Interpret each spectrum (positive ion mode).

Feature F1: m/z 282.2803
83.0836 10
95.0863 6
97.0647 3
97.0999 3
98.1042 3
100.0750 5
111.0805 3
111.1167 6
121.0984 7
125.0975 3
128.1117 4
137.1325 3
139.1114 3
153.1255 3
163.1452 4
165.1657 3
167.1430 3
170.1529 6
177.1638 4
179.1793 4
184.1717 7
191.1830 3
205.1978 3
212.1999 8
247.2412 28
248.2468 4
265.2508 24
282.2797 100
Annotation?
Likely the lipid FA 18:1 amide (C18H35NO, [M+H]+). Confidence 0.74. It comes off at 383 s.
Assigned peaks: 95.0863 C7H11+ | 97.0647 C6H9O+ | 100.0750 C5H10NO+ | 111.0805 C7H11O+ | 111.1167 C8H15+ | 137.1325 C10H17+ | 139.1114 C9H15O+ | 167.1430 C11H19O+ | 170.1529 C10H20NO+ | 179.1793 C13H23+ | 212.1999 C13H26NO+ (C5H10 lost) | 247.2412 C18H31+ (H2O + NH3 lost) | 265.2508 C18H33O+ (NH3 lost) | 282.2797 C18H36NO+ (precursor)

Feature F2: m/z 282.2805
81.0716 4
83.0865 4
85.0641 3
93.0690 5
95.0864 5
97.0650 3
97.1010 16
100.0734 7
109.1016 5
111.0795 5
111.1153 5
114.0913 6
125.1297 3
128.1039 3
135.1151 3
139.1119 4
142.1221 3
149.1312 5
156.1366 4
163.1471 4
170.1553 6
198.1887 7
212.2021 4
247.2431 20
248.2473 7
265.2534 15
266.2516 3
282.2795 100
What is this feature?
Tentatively the lipid FA 18:1 amide (C18H35NO, [M+H]+). Confidence 0.53. It comes off at 380 s.
Assigned peaks: 83.0865 C6H11+ | 85.0641 C5H9O+ | 93.0690 C7H9+ | 95.0864 C7H11+ | 97.0650 C6H9O+ | 97.1010 C7H13+ | 109.1016 C8H13+ | 111.0795 C7H11O+ | 114.0913 C6H12NO+ | 139.1119 C9H15O+ | 142.1221 C8H16NO+ | 149.1312 C11H17+ | 212.2021 C13H26NO+ (C5H10 lost) | 247.2431 C18H31+ (H2O + NH3 lost) | 265.2534 C18H33O+ (NH3 lost) | 282.2795 C18H36NO+ (precursor)

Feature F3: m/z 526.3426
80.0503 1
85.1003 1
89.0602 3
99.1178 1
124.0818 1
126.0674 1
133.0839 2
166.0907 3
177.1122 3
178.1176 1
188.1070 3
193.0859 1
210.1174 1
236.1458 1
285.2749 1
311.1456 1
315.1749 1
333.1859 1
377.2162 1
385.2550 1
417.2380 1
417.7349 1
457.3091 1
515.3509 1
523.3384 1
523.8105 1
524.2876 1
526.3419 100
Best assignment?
Fragments with one fitting formula: 99.1178 C7H15+, 89.0602 C4H9O2+, 85.1003 C6H13+, 80.0503 C5H6N+. It comes off at 374 s.

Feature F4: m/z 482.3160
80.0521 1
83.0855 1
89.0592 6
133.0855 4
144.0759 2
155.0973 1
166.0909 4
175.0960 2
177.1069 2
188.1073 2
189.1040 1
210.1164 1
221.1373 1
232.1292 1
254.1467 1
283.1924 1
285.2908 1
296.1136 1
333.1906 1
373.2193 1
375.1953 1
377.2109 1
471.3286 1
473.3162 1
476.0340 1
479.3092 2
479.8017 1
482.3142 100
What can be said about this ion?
Fragments with one fitting formula: 144.0759 C5H10N3O2+, 89.0592 C4H9O2+, 83.0855 C6H11+. It comes off at 376 s.

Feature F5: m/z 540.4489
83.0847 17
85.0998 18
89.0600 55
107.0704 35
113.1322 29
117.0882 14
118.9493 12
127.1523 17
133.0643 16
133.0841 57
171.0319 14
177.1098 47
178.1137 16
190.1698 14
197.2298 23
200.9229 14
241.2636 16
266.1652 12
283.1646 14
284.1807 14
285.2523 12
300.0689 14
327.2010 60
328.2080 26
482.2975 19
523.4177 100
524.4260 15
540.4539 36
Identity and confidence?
Tentative composition C28H62NO8+. It comes off at 387 s.

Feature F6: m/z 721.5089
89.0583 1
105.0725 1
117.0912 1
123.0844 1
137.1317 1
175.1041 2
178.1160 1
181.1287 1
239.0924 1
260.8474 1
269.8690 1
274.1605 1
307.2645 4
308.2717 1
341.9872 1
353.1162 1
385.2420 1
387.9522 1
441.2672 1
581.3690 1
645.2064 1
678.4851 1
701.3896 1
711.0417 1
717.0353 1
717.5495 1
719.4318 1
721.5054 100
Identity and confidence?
Tentative composition C36H74NaO12+. Another ion of the same compound would help confirm this. It comes off at 383 s.

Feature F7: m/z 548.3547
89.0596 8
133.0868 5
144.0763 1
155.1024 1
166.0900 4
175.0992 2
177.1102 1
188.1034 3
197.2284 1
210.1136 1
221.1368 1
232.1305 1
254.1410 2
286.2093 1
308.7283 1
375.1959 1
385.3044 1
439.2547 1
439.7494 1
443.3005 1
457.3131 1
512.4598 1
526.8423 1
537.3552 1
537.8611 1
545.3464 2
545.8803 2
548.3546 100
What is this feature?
Fragments with one fitting formula: 89.0596 C4H9O2+. It comes off at 372 s.

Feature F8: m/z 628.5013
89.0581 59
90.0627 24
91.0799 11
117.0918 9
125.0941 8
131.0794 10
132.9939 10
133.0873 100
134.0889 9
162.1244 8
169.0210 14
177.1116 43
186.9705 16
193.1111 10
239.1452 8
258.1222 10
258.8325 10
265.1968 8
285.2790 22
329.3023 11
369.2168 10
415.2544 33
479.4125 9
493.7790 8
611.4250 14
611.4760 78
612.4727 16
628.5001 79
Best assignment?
Tentative composition C32H70NO10+. This scan alone may not settle the call. It comes off at 384 s.

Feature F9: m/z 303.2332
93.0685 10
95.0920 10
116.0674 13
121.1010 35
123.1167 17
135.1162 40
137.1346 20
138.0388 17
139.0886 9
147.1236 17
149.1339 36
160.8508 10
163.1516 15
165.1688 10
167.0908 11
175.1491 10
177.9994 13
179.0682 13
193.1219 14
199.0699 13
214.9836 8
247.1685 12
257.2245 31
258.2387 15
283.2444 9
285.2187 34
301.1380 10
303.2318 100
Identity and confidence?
Composition C20H31O2+; not identified further. It comes off at 361 s.

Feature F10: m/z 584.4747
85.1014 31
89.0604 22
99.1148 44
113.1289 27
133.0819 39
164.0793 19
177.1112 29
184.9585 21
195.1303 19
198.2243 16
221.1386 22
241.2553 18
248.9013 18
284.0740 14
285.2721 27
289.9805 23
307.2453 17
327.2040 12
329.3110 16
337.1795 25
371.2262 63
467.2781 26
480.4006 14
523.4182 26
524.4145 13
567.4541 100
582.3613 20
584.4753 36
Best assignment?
C30H66NO9+; most likely C30H62O9 as [M+NH4]+. No structure assigned. It comes off at 386 s.

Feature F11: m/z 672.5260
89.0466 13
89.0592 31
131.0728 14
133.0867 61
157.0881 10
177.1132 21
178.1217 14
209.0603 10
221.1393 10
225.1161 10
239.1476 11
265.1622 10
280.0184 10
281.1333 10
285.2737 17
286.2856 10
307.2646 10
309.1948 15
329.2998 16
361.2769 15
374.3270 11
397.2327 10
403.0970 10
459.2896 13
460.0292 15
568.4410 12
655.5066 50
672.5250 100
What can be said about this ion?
Tentative composition C34H74NO11+. It comes off at 384 s.

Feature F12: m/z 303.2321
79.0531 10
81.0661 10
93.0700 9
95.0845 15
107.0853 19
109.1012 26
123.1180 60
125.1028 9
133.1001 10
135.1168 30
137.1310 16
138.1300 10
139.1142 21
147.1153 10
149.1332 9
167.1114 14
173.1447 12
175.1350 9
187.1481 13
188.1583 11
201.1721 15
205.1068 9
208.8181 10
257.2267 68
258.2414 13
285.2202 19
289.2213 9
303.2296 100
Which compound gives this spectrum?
Composition C20H31O2+; not identified further. It comes off at 359 s.

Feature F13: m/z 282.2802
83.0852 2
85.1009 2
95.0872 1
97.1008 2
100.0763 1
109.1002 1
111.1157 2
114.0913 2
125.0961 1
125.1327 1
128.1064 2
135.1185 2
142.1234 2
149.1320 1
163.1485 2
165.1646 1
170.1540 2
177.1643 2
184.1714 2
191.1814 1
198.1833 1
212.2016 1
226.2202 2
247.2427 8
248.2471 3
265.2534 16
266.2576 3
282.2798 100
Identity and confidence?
Tentatively the lipid FA 18:1 amide (C18H35NO, [M+H]+). Confidence 0.60. It comes off at 382 s.
Assigned peaks: 83.0852 C6H11+ | 85.1009 C6H13+ | 97.1008 C7H13+ | 100.0763 C5H10NO+ | 109.1002 C8H13+ | 111.1157 C8H15+ | 114.0913 C6H12NO+ | 125.0961 C8H13O+ | 125.1327 C9H17+ | 128.1064 C7H14NO+ | 142.1234 C8H16NO+ | 149.1320 C11H17+ | 165.1646 C12H21+ | 170.1540 C10H20NO+ | 212.2016 C13H26NO+ (C5H10 lost) | 247.2427 C18H31+ (H2O + NH3 lost) | 265.2534 C18H33O+ (NH3 lost) | 282.2798 C18H36NO+ (precursor)

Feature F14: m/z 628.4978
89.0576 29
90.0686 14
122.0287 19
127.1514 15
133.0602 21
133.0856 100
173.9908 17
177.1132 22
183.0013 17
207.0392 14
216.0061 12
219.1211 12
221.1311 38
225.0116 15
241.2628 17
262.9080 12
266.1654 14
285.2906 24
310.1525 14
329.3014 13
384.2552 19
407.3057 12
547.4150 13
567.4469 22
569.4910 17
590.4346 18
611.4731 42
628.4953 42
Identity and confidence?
Tentative composition C32H70NO10+. It comes off at 386 s.

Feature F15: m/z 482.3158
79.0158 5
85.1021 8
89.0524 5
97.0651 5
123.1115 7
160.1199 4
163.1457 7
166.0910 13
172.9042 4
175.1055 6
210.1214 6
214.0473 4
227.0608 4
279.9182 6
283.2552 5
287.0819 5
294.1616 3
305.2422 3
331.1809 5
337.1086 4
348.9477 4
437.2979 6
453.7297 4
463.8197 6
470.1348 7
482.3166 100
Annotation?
Fragments with one fitting formula: 97.0651 C6H9O+, 85.1021 C6H13+. It comes off at 377 s.

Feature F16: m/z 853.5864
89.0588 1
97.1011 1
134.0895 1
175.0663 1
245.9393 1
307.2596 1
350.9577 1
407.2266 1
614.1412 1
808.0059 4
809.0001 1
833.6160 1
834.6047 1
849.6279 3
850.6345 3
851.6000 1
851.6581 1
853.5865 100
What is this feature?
Fragments with one fitting formula: 97.1011 C7H13+, 89.0588 C4H9O2+. It comes off at 378 s.

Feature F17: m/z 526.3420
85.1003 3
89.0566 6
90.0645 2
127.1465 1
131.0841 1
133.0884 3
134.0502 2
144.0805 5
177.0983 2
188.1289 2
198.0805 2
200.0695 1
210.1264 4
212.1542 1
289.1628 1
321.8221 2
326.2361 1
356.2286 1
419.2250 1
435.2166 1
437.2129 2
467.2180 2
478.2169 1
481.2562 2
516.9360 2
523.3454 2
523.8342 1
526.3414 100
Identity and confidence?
Fragments with one fitting formula: 144.0805 C10H10N+, 85.1003 C6H13+. It comes off at 373 s.

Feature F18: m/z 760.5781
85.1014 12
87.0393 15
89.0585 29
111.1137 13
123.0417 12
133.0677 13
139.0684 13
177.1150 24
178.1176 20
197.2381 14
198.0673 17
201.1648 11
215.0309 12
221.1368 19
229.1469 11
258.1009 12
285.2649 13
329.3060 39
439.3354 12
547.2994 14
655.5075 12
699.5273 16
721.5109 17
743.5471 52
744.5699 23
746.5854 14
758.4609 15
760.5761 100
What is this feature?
Tentative composition C38H82NO13+. It comes off at 381 s.

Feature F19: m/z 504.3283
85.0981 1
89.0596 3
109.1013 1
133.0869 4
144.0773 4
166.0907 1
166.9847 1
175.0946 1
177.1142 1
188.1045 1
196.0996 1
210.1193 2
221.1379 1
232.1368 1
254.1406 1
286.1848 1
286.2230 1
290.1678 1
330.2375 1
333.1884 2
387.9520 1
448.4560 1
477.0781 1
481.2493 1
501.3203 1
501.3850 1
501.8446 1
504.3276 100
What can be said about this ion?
Fragments with one fitting formula: 109.1013 C8H13+, 89.0596 C4H9O2+. It comes off at 375 s.
